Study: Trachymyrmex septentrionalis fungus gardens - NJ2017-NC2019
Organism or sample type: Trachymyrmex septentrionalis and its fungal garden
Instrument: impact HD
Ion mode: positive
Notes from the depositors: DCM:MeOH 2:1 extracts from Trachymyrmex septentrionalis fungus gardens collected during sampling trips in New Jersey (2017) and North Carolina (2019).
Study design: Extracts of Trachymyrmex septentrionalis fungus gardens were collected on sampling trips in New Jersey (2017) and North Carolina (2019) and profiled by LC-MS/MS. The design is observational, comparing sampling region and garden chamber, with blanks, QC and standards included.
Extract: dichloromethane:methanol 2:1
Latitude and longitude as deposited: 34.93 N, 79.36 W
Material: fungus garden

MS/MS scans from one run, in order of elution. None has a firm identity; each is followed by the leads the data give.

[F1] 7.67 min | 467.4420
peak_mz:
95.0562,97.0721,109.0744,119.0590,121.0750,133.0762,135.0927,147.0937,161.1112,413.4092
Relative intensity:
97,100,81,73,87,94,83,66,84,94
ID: Mass differences fit 3 H2O to 413.4092. No formula scored well. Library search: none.

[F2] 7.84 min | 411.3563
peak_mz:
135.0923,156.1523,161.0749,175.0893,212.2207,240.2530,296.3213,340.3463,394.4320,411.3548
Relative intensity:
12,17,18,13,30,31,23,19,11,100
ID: No formula scored well. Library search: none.

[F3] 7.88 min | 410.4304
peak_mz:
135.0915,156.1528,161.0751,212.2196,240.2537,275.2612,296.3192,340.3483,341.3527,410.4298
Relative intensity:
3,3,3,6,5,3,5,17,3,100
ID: Low-mass fragments fit 135.0915 C8H11N2+. No formula scored well. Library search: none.

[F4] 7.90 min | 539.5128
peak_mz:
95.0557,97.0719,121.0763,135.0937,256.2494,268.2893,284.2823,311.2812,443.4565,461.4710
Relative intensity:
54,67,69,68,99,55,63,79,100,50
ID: Low-mass fragments fit 121.0763 C7H9N2+. No formula scored well. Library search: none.

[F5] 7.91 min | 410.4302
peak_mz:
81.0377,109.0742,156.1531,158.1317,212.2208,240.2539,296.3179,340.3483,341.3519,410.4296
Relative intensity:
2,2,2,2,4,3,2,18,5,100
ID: No formula scored well. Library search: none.

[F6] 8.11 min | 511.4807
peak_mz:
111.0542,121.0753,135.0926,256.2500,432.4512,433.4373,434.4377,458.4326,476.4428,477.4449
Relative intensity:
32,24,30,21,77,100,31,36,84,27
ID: Mass differences fit H2O + NH3 to 476.4428. No formula scored well. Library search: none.

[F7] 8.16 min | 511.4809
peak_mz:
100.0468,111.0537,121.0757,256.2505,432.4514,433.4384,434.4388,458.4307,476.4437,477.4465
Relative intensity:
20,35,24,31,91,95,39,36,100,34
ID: Mass differences fit H2O + NH3 to 476.4437. Low-mass fragments fit 121.0757 C7H9N2+. No formula scored well. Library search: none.

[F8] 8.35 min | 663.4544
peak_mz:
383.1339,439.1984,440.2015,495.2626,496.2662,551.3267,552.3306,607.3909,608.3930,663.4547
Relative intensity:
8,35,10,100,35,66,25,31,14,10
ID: Ion formula C42H64O4P+; adduct and structure open. A better scan would help confirm this.

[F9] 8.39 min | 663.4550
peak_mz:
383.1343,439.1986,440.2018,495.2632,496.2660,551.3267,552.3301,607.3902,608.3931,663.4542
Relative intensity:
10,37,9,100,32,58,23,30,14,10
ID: Ion formula C42H64O4P+; adduct and structure open. A better scan would help confirm this.

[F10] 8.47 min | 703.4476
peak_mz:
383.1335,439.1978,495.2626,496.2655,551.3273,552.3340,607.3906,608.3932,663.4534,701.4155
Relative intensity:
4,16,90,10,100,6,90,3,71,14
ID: Ion formula probably C42H65NaO5P+.
Peak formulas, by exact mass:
m/z 495.2626 C28H41NaO4P+
m/z 607.3906 C38H56O4P+ (loss of C4H9NaO)
m/z 663.4534 C42H64O4P+ (loss of HNaO)

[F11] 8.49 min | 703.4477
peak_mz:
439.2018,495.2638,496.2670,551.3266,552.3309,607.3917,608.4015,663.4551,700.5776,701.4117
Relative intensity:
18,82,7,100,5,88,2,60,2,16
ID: Ion formula probably C42H65NaO5P+.
Peak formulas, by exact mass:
m/z 439.2018 C24H33NaO4P+
m/z 495.2638 C28H41NaO4P+
m/z 551.3266 C32H49NaO4P+ (loss of C10H16O)
m/z 607.3917 C38H56O4P+ (loss of C4H9NaO)
m/z 663.4551 C42H64O4P+ (loss of HNaO)

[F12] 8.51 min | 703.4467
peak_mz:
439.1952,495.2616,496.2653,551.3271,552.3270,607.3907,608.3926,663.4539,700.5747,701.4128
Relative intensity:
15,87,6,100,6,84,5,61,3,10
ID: Ion formula probably C42H65NaO5P+.
Peak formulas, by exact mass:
m/z 607.3907 C38H56O4P+ (loss of C4H9NaO)
m/z 663.4539 C42H64O4P+ (loss of HNaO)

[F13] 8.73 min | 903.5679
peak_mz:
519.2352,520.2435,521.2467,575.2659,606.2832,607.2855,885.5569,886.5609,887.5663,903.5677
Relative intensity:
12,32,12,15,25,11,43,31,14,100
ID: Ion formula probably C55H75N4O7+. A better scan would help confirm this.
Peak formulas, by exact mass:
m/z 519.2352 C29H33N3O6+•
m/z 520.2435 C29H34N3O6+
m/z 575.2659 C35H35N4O4+
m/z 886.5609 C55H74N4O6+•
m/z 903.5677 C55H75N4O7+ (precursor)

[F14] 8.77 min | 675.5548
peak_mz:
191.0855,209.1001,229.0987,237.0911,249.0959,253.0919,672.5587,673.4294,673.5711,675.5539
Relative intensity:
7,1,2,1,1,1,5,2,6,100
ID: Reads as inorganic or metal-containing ion. A better scan would help confirm this.

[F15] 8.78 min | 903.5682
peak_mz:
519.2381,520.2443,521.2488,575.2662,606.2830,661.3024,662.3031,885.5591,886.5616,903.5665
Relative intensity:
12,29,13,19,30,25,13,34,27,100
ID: Ion formula probably C55H75N4O7+. This spectrum alone may not be enough to confirm it.
Peak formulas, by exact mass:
m/z 520.2443 C29H34N3O6+
m/z 575.2662 C35H35N4O4+
m/z 606.2830 C36H38N4O5+•
m/z 661.3024 C39H41N4O6+
m/z 886.5616 C55H74N4O6+•
m/z 903.5665 C55H75N4O7+ (precursor)

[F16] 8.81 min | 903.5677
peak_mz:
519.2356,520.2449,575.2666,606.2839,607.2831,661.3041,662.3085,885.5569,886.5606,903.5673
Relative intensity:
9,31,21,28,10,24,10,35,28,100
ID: Ion C55H75N4O7+, likely [M+H]+ of C55H74N4O7; structure open. A better scan would help confirm this.
Peak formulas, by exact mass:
m/z 519.2356 C29H33N3O6+•
m/z 520.2449 C29H34N3O6+
m/z 606.2839 C38H40NO6+
m/z 886.5606 C55H74N4O6+•
m/z 903.5673 C55H75N4O7+ (precursor)

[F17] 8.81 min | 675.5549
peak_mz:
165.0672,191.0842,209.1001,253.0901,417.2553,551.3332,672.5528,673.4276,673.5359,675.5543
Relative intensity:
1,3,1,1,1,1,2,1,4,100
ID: Ion formula probably C40H76NaO6+.

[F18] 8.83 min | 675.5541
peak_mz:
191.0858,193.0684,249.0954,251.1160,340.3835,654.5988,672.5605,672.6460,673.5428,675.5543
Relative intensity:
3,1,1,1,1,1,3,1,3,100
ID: Reads as inorganic or metal-containing ion. A better scan would help confirm this.

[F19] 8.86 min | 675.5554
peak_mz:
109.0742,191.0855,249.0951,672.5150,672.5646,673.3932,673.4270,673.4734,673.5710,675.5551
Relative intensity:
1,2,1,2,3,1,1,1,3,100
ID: Reads as inorganic or metal-containing ion. A better scan would help confirm this.

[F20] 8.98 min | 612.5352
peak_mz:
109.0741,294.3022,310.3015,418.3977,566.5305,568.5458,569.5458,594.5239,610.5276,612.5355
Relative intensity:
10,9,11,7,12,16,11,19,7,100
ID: Mass differences fit H2O to 594.5239. Ranked ion formulas (unconfirmed): C40H70NO3+ (25% of fragment height). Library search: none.

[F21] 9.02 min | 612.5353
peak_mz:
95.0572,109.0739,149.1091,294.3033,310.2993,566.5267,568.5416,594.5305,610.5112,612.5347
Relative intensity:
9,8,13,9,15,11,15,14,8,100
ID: No formula scored well. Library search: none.

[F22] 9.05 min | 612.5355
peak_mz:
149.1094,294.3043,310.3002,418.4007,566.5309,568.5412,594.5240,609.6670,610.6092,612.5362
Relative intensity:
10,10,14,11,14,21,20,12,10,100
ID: Mass differences fit H2O to 594.5240. No formula scored well. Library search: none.

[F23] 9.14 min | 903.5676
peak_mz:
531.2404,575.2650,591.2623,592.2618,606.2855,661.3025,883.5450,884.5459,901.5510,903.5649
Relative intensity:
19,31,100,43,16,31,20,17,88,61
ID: Ion formula probably C55H75N4O7+. This spectrum alone may not be enough to confirm it.
Peak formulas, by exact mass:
m/z 575.2650 C35H35N4O4+
m/z 591.2623 C37H37NO6+•
m/z 606.2855 C38H40NO6+
m/z 661.3025 C39H41N4O6+
m/z 884.5459 C55H72N4O6+•
m/z 903.5649 C55H75N4O7+ (precursor)
